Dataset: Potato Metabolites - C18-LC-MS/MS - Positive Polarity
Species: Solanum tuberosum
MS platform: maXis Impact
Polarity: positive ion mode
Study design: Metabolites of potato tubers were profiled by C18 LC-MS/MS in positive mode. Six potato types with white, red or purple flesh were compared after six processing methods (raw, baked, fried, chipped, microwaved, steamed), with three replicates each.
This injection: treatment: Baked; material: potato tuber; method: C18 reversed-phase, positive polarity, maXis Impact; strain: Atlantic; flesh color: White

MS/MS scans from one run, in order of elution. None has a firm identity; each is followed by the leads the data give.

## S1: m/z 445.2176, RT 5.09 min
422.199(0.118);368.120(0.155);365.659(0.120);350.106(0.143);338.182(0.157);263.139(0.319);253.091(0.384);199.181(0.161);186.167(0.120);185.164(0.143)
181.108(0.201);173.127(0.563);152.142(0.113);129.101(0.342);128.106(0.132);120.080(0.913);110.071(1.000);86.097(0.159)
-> Fragments with one fitting formula: 86.097 C5H12N+. Commonly read as 86.097 (leucine or isoleucine immonium), though other structures fit.

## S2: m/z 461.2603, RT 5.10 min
292.164(0.205);284.119(0.277);270.187(0.111) = C18H24NO+;247.142(0.112);245.183(0.114);231.147(0.107) = C14H19N2O+;227.101(0.362);219.147(0.133);216.132(0.155) = C9H18N3O3+;199.107(0.414) = C9H15N2O3+
187.145(0.364) = C9H19N2O2+;186.124(0.115) = C8H16N3O2+;169.058(0.105);136.075(0.244) = C8H10NO+;130.104(0.134);129.101(1.000);120.080(0.352);84.081(0.320) = C5H10N+
-> Tentative composition C20H37N4O8+. The call may need more than this one scan. (p = 0.61)

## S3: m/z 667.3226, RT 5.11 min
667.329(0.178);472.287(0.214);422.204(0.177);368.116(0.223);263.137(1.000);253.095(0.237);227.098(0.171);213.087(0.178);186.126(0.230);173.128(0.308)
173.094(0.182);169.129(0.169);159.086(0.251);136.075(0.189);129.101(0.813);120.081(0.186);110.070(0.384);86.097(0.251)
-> Fragments with one fitting formula: 86.097 C5H12N+. Commonly read as 86.097 (leucine or isoleucine immonium), though other structures fit.

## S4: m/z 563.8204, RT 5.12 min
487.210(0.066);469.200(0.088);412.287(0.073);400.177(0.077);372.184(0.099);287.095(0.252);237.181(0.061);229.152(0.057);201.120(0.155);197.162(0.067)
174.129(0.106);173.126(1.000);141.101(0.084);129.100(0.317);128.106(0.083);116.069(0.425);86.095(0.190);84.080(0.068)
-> Fragments with one fitting formula: 116.069 C5H10NO2+, 86.095 C5H12N+, 84.080 C5H10N+. Commonly read as 86.095 (leucine or isoleucine immonium), though other structures fit.

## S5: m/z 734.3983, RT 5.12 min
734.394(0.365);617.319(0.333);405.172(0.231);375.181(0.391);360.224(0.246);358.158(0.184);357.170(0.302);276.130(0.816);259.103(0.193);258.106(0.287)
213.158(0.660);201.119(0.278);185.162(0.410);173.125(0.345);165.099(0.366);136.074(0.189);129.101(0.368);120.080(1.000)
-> Unknown.

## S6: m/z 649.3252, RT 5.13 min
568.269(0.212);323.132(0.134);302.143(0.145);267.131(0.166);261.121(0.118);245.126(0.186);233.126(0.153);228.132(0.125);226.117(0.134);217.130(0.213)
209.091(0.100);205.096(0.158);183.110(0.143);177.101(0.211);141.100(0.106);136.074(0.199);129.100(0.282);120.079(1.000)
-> Unassigned.

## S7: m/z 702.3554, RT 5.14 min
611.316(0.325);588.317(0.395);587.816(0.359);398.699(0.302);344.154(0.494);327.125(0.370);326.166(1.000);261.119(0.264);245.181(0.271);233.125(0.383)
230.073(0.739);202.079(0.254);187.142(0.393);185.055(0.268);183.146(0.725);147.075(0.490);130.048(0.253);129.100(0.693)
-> Fragments with one fitting formula: 147.075 C5H11N2O3+.

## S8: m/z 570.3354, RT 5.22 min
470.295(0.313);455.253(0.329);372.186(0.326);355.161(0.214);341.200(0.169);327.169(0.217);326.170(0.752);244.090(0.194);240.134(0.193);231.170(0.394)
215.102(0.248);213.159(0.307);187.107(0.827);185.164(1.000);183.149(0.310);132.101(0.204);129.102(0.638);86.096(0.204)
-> Fragments with one fitting formula: 86.096 C5H12N+. Commonly read as 86.096 (leucine or isoleucine immonium), though other structures fit.

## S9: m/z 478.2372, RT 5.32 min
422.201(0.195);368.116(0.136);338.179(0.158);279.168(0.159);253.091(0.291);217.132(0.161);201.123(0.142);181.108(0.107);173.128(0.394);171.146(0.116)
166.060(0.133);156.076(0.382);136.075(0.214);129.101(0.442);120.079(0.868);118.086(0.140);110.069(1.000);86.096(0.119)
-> Fragments with one fitting formula: 118.086 C5H12NO2+, 86.096 C5H12N+.

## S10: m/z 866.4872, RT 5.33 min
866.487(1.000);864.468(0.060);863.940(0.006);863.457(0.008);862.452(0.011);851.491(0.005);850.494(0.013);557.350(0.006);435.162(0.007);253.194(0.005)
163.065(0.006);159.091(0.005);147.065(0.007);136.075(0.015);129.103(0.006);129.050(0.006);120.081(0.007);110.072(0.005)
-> Unknown.

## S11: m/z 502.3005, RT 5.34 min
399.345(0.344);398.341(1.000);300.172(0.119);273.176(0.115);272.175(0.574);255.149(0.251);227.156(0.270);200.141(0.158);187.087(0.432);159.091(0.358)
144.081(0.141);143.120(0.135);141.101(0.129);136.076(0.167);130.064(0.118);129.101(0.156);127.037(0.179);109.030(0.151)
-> Fragments with one fitting formula: 144.081 C10H10N+.

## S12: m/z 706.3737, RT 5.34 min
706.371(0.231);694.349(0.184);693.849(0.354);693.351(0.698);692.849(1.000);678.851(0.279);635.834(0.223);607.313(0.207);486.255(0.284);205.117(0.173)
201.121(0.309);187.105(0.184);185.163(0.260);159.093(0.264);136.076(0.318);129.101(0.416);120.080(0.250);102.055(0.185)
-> Fragments with one fitting formula: 102.055 C4H8NO2+.

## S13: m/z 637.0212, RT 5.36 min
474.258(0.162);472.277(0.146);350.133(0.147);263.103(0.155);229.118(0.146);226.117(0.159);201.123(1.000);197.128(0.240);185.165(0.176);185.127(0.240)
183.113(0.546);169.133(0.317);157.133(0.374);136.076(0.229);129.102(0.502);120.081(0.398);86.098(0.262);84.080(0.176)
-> Fragments with one fitting formula: 86.098 C5H12N+, 84.080 C5H10N+. Commonly read as 86.098 (leucine or isoleucine immonium), 84.080 (lysine or pipecolate immonium), though other structures fit.

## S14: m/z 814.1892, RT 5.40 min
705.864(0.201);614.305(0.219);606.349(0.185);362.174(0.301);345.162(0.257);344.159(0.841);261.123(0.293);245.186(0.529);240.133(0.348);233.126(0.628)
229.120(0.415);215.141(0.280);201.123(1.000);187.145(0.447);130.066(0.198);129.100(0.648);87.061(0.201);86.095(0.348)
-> Fragments with one fitting formula: 130.066 C9H8N+, 86.095 C5H12N+. Commonly read as 130.066 (indole methylene), 86.095 (leucine or isoleucine immonium), though other structures fit.

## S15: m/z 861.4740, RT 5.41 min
861.474(1.000) = precursor;731.384(0.169);730.381(0.517);713.371(0.217);712.368(0.551);631.311(0.492);614.305(0.192);613.301(0.550);531.266(0.161);530.264(0.575)
502.268(0.406);482.261(0.183);431.195(0.499);417.180(0.332);318.111(0.416);300.156(0.803);201.123(0.235) = C9H17N2O3+;171.113(0.161) = C8H15N2O2+
-> Ion C38H69N8O12S+, likely [M+H]+ of C38H68N8O12S; structure open. (p = 0.77)

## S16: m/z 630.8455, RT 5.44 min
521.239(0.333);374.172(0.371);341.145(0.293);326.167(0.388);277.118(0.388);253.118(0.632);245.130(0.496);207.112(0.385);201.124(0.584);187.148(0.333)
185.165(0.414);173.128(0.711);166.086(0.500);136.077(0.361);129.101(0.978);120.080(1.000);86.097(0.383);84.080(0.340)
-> Fragments with one fitting formula: 86.097 C5H12N+, 84.080 C5H10N+. Commonly read as 86.097 (leucine or isoleucine immonium), 84.080 (lysine or pipecolate immonium), though other structures fit.

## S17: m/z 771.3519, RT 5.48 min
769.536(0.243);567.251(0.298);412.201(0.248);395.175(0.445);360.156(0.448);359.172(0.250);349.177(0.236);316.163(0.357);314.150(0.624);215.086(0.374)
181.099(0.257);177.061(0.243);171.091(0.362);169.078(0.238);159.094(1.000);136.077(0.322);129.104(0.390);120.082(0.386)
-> Not annotated.

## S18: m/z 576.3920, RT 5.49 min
576.392(1.000) = precursor;560.383(0.014);559.382(0.035);558.380(0.105) = C33H52NO6+ (loss of H2O);396.328(0.015) = C27H42NO+;271.206(0.026) = C19H27O+;254.199(0.031);253.197(0.116) = C19H25+;188.073(0.013);173.132(0.013) = C13H17+
157.102(0.052) = C12H13+;147.119(0.024);145.102(0.015) = C11H13+;129.101(0.014);126.127(0.028) = C8H16N+;121.101(0.014) = C9H13+;120.081(0.022);114.091(0.025) = C6H12NO+
-> Tentative composition C33H54NO7+. (p = 0.69).
Possible structures for C33H53NO7 [M+H]+ (probability): 3beta-{O-glucopyranosyloxy}-22alphaN-spirosol-5-ene, CC1CCC2(NC1)OC1CC3C4CC=C5CC(OC6OC(CO)C(O)C(O)C6O)CCC5(C)C4CCC3(C)C1C2C 0.50; other 0.50

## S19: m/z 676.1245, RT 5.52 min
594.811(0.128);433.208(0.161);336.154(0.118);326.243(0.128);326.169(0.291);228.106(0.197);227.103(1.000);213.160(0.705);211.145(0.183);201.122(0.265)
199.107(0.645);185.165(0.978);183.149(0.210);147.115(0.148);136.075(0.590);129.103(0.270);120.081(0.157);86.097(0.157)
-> Fragments with one fitting formula: 86.097 C5H12N+. Commonly read as 86.097 (leucine or isoleucine immonium), though other structures fit.

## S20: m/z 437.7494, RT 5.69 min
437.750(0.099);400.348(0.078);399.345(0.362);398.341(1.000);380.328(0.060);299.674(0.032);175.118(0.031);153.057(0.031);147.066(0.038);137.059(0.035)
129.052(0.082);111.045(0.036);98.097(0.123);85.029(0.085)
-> Fragments with one fitting formula: 98.097 C6H12N+, 85.029 C4H5O2+.

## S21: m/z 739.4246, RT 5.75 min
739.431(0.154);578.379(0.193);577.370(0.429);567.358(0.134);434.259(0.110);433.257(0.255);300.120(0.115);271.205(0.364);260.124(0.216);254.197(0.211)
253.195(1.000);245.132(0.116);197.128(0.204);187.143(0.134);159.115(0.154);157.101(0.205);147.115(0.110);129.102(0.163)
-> Neutral losses: C6H10O5 to 577.370.

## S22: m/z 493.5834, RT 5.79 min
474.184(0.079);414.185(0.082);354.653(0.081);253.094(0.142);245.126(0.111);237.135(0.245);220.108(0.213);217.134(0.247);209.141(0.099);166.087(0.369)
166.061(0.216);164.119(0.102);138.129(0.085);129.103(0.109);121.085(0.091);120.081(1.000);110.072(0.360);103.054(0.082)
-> Fragments with one fitting formula: 138.129 C9H16N+.

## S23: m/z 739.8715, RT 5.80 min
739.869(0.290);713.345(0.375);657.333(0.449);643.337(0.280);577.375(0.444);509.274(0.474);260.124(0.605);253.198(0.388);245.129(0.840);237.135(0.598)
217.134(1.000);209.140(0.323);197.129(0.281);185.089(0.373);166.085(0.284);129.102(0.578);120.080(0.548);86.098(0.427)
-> Fragments with one fitting formula: 86.098 C5H12N+. Commonly read as 86.098 (leucine or isoleucine immonium), though other structures fit.

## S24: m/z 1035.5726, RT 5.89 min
384.334(0.301);383.330(1.000) = C27H43O+;366.324(0.247);365.319(0.769) = C27H41+;309.118(0.266) = C12H21O9+;293.122(0.281) = C12H21O8+;275.113(0.128) = C12H19O7+;273.097(0.152) = C12H17O7+;271.207(0.212) = C19H27O+;255.086(0.095) = C12H15O6+
239.092(0.188) = C12H15O5+;204.087(0.099);163.061(0.142) = C6H11O5+;147.065(0.333) = C6H11O4+;138.055(0.123);129.055(0.281) = C6H9O3+;111.043(0.102) = C6H7O2+;99.081(0.092) = C6H11O+
-> Ion C51H87O21+, likely [M+H]+ of C51H86O21; structure open. (p = 0.86).
Possible structures for C51H86O21 [M+H]+ (probability): Spongiosides a, CC(C)CCC(O)C(C)C1C(OC2OC(CO)C(O)C(O)C2O)CC2C3CC=C4CC(OC5OC(CO)C(OC6OC(C)C(O)C(O)C6O)C(O)C5OC5OC(C)C(O)C(O)C5O)CCC4(C)C3CCC21C 0.16; other 0.84

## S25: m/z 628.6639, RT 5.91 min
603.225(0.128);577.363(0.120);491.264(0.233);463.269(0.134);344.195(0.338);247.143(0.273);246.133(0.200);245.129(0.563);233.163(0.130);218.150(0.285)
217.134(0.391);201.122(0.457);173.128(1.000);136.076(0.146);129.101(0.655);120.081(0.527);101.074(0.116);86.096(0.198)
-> Fragments with one fitting formula: 86.096 C5H12N+. Commonly read as 86.096 (leucine or isoleucine immonium), though other structures fit.
